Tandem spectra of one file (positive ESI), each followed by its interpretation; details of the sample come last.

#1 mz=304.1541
m/z 259.096/10000(C15H15O4+ loss of C2H7N) 171.081/1733(C12H11O+) 230.053/1433 227.064/1166 259.045/1166 263.902/1166 213.051/1133 226.007/1133 304.153/1133(C17H22NO4+ precursor) 263.024/1067 201.051/1033 227.029/1000 231.081/967 234.954/900 243.012/900 284.061/900 190.036/867 146.020/833 248.990/833 281.917/833 290.080/833 186.066/800 223.012/800 170.089/767 202.993/767 260.105/767 287.085/767 302.305/767.
Best ion formula, uncertain: C17H22NO4+. Confidence 0.84. tR 0.4 min.

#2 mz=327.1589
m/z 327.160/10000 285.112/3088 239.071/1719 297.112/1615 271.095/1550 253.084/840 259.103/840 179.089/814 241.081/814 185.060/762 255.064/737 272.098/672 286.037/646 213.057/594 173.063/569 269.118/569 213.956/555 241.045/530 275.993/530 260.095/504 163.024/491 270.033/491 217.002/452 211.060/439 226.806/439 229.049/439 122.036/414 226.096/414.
Ion formula C20H23O4+; adduct and structure open. tR 0.4 min.

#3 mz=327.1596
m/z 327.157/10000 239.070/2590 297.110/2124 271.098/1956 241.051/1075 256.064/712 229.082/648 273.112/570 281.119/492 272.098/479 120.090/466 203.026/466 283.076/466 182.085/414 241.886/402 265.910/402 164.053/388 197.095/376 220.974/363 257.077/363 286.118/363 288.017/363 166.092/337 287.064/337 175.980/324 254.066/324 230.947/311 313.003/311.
Best ion formula, uncertain: C20H23O4+. tR 0.4 min.

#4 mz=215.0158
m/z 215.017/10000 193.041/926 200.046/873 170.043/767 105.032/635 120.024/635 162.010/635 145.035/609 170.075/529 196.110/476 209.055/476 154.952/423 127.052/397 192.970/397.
Ion formula C6H8NaO7+; adduct and structure open. Another ion of the same compound would help confirm this. tR 0.4 min.

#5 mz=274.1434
m/z 229.086/10000(C14H13O3+ loss of C2H7N) 144.050/1395 213.053/1362 252.960/1362 178.171/1229 146.993/1163 219.033/1163 215.033/1030 214.063/997 250.931/997 154.997/964 251.015/964 164.991/864 208.971/864 238.030/864 252.079/864 271.067/864 231.951/831 234.953/831 99.022/797 252.935/797 161.016/731 169.947/731 264.951/731 205.041/665 230.088/665 234.993/631 249.007/598.
Best ion formula, uncertain: C16H20NO3+. Confidence 0.63. tR 0.4 min.

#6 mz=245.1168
m/z 245.119/10000(C15H17O3+ precursor) 229.085/8989(C14H13O3+ loss of CH4) 189.057/5410 131.048/3101(C9H7O+) 187.038/1868(C11H7O3+ loss of C4H10) 235.032/1519 179.974/1266 152.056/1076 190.055/1076 177.057/1013 222.079/949 230.084/949 174.068/886 191.015/886 219.077/886 185.988/854 203.069/854(C12H11O3+ loss of C3H6) 157.023/823 128.062/759 222.898/759 159.042/696 216.955/696 142.072/665 167.973/601 192.998/601 243.098/601 222.989/570 177.031/538.
Ion C15H17O3+, likely [M+H]+ of C15H16O3; structure open. Confidence 0.72. tR 0.4 min.
Candidates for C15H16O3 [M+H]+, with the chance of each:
Osthole, COc1ccc2ccc(=O)oc2c1CC=C(C)C: 28%
3-ethyl-7-hydroxy-2-methyl-8-prop-2-enylchromen-4-one, C=CCc1c(O)ccc2c(=O)c(CC)c(C)oc12: 10%
not listed: 62%

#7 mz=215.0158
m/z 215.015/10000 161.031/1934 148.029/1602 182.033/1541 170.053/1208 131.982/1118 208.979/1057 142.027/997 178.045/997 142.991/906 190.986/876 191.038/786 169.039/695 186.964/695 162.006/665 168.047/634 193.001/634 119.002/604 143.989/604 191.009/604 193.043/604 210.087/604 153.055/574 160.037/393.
Ion formula C6H8NaO7+; adduct and structure open. Another ion of the same compound would help confirm this. tR 0.4 min.

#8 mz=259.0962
m/z 259.097/10000(C15H15O4+ precursor) 229.049/1624(C13H9O4+ loss of C2H6) 205.049/612(C11H9O4+ loss of C4H6) 244.075/440 189.056/386(C11H9O3+ loss of C4H6O) 217.049/372(C12H9O4+ loss of C3H6) 227.069/359(C14H11O3+ loss of CH4O) 217.090/316 201.056/307(C12H9O3+ loss of C3H6O) 243.066/307(C14H11O4+ loss of CH4) 173.062/258 230.053/236 243.100/218 228.076/188 202.024/186 213.058/186 161.057/146 243.045/146 177.056/119 203.063/114 208.999/114 231.105/110 212.998/108 128.063/105 199.075/99(C13H11O2+ loss of C2H4O2) 241.083/96 245.076/96 93.126/94.
Ion C15H15O4+, likely [M+H]+ of C15H14O4; structure open. Confidence 0.88. tR 0.4 min.
Candidates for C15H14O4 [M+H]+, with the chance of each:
Xanthoxyletin, COc1c2c(cc3oc(=O)ccc13)OC(C)(C)C=C2: 24%
5-Methoxyseselin, COc1cc2c(c3oc(=O)ccc13)C=CC(C)(C)O2: 7%
not listed: 69%

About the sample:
Source: Citrus sinensis
MS platform: maXis 4G
Preparation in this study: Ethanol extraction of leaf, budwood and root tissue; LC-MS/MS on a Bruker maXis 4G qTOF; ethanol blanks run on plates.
Extract: ethanol
Data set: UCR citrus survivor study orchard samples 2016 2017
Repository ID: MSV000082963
